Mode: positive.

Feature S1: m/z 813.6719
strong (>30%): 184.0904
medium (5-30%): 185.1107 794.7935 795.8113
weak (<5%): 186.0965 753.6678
Ion formula probably C47H92N2O6P+. The selected precursor is its M+2 isotope peak. It comes off at 1339 s.

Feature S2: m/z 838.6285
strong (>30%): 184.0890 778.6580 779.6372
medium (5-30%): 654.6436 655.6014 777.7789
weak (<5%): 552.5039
Ion formula probably C48H89NO8P+. A better scan would help confirm this. It comes off at 1336 s.

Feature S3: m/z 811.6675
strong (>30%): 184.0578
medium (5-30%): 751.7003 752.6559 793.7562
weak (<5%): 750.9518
Ion formula probably C47H92N2O6P+. A better scan would help confirm this. Much of the strong signal is not assigned to this ion. It comes off at 1357 s.

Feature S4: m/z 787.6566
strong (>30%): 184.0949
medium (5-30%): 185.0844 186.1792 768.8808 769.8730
Ion formula probably C45H90N2O6P+. The selected precursor is its M+2 isotope peak. It comes off at 1323 s.

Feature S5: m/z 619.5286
strong (>30%): 527.4819 [C36H63O2+ (loss of C3H8O3)] 545.4926 [C36H65O3+ (loss of C3H6O2)] 601.5186 [C39H69O4+ (loss of H2O)] 619.5288 [precursor]
medium (5-30%): 95.0852 [C7H11+] 97.1009 [C7H13+] 109.1010 [C8H13+] 111.1166 [C8H15+] 121.1011 [C9H13+] 123.1167 [C9H15+] 133.1011 [C10H13+] 135.1167 [C10H15+] 137.1325 [C10H17+] 147.1169 [C11H15+] 149.1324 [C11H17+] 161.1324 [C12H17+] 163.1480 [C12H19+] 175.1482 [C13H19+] 263.2366 [C18H31O+] 337.2737 [C21H37O3+] 339.2888 [C21H39O3+] 509.4712 [C36H61O+]
Ion C39H71O5+, likely [M+H]+ of C39H70O5; structure open. It comes off at 1354 s.

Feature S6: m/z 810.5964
strong (>30%): 146.9818 [C2H5NaO4P+] 184.0733 605.5503 [C39H73O4+] 627.5314 751.5234 [C41H77NaO8P+ (loss of C3H9N)] 810.5984 [precursor]
medium (5-30%): 606.5544 628.5361 752.5292
weak (<5%): 467.2531 [C23H41NaO6P+]
Composition C44H86NNaO8P+; not identified further. A better scan would help confirm this. It comes off at 1321 s.

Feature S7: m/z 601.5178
strong (>30%): 601.5184 [precursor]
medium (5-30%): 95.0852 [C7H11+] 97.1009 [C7H13+] 107.0853 [C8H11+] 109.1010 [C8H13+] 121.1011 [C9H13+] 123.1167 [C9H15+] 135.1168 [C10H15+] 137.1325 [C10H17+] 149.1324 [C11H17+] 163.1481 [C12H19+] 263.2368 [C18H31O+] 265.2524 [C18H33O+] 527.4824 [C36H63O2+ (loss of C3H6O2)] 545.4925 [C36H65O3+ (loss of C3H4O)]
weak (<5%): 93.0696 [C7H9+] 111.1166 [C8H15+] 133.1011 [C10H13+] 151.1481 [C11H19+] 175.1481 [C13H19+] 245.2263 [C18H29+] 247.2418 [C18H31+]
Ion formula probably C39H69O4+. It comes off at 1351 s.

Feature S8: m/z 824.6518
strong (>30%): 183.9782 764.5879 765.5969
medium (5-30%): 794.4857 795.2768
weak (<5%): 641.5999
Ion formula probably C48H91NO7P+. A better scan would help confirm this. It comes off at 1346 s.

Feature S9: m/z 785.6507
strong (>30%): 184.0752 [C12H10NO+] 725.5849 [C43H82O6P+ (loss of C2H8N2)]
medium (5-30%): 726.5864 767.7062
weak (<5%): 601.5741 602.6472
Likely the lipid SM 40:2;O2 (C45H89N2O6P, [M+H]+). It comes off at 1320 s.

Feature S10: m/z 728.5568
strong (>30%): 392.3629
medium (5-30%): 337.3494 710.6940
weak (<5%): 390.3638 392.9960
Ion formula probably C41H79NO7P+. A better scan would help confirm this. It comes off at 1329 s.

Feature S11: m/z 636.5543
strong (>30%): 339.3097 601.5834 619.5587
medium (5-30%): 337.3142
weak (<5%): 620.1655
Ion formula probably C39H74NO5+. A better scan would help confirm this. Much of the strong signal is not assigned to this ion. It comes off at 1350 s.

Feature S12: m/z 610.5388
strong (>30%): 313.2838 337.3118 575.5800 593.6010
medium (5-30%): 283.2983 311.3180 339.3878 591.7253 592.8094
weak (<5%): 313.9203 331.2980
Composition C37H72NO5+; not identified further. A better scan would help confirm this. Much of the strong signal is not assigned to this ion. It comes off at 1345 s.

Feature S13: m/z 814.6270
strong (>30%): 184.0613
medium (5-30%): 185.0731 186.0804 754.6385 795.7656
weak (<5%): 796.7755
Composition C46H89NO8P+; not identified further. A better scan would help confirm this. It comes off at 1331 s.

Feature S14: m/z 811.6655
strong (>30%): 184.0855
medium (5-30%): 184.9999 [C7H6O4P+] 752.6256 793.7410 794.7238
weak (<5%): 628.6257 753.5835
Likely the lipid SM 42:3;O2 (C47H91N2O6P, [M+H]+). A better scan would help confirm this. It comes off at 1331 s.

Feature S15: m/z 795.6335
strong (>30%): 612.5686 736.5618 [C41H80NNaO6P+ (loss of C3H9N)]
medium (5-30%): 146.9819 [C2H5NaO4P+] 613.5729 737.5651
weak (<5%): 572.5763 590.5883 795.6348 [precursor]
Ion C44H89N2NaO6P+, likely [M+Na]+ of C44H89N2O6P; structure open. Class: Sphingolipids. It comes off at 1365 s.

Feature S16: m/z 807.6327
strong (>30%): 624.5678
medium (5-30%): 146.9817 [C2H5NaO4P+] 625.5720 748.5608 [C42H80NNaO6P+ (loss of C3H9N)]
weak (<5%): 584.5762 602.5868 749.5651 807.6334 [precursor]
A weak lead: SM 40:2;O2, C45H89N2O6P, [M+Na]+. It comes off at 1338 s.

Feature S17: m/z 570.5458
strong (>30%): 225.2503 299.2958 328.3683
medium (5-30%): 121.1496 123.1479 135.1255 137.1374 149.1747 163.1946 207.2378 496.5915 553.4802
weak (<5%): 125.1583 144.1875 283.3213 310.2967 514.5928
Ion formula probably C35H72NO4+. A better scan would help confirm this. It comes off at 1363 s.

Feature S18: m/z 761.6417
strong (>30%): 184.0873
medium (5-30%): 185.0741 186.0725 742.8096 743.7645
Ion formula probably C43H88N2O6P+. The selected precursor is its M+2 isotope peak. It comes off at 1325 s.

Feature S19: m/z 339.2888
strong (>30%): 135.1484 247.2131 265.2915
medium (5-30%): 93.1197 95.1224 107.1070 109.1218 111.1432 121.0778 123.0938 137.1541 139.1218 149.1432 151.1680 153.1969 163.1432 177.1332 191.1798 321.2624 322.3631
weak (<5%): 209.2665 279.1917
Ion formula probably C21H39O3+. A better scan would help confirm this. It comes off at 1355 s.

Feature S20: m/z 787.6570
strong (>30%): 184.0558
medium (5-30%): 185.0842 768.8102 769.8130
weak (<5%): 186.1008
Ion formula probably C45H90N2O6P+. The selected precursor is its M+2 isotope peak. It comes off at 1344 s.

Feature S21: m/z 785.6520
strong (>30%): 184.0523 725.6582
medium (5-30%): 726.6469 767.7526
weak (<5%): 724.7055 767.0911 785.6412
A weak lead: SM 40:2;O2, C45H89N2O6P, [M+H]+. A better scan would help confirm this. It comes off at 1358 s.

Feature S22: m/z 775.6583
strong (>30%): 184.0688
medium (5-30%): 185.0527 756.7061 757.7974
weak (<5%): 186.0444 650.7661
Ion formula probably C44H90N2O6P+. The selected precursor is its M+2 isotope peak. It comes off at 1365 s.

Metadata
Acquired on: LTQ Velos ETD
Study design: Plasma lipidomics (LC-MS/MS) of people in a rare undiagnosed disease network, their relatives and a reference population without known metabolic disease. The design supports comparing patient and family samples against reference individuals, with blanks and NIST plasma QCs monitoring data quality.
Method: LC-MS/MS lipidomics positive mode
Run type: pooled QC
Project: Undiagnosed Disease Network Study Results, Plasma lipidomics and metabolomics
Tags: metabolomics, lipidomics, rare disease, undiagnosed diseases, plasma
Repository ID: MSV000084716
